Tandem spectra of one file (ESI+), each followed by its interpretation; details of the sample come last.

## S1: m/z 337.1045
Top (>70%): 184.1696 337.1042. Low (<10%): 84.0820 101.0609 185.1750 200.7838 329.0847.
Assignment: Composition C18H18NaO5+; not identified further. Another ion of the same compound would help confirm this. Much of the strong signal is not assigned to this ion. tR 1.3 min.

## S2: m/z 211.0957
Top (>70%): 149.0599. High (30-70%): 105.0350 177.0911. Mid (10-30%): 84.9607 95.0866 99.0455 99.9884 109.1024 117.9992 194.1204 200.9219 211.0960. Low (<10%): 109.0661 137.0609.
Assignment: [M+H]+ of C11H14O4; a weak lead is 2-(2-Hydroxyethoxy)ethyl benzoate, O=C(OCCOCCO)c1ccccc1 or something close to it. tR 1.3 min.

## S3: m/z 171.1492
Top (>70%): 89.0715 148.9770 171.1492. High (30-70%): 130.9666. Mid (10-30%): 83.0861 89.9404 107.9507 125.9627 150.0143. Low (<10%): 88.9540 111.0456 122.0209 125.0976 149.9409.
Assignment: Best ion formula, uncertain: C9H19N2O+. This scan alone may not settle the call. Much of the strong signal is not assigned to this ion. tR 1.3 min.

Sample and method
Listed for the study as a whole: Homo sapiens, environmental samples
Instrument: Orbitrap (Q-Exactive)
Preparation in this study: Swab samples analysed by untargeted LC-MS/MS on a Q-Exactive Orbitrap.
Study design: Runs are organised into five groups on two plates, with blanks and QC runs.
Material: swab
Accession: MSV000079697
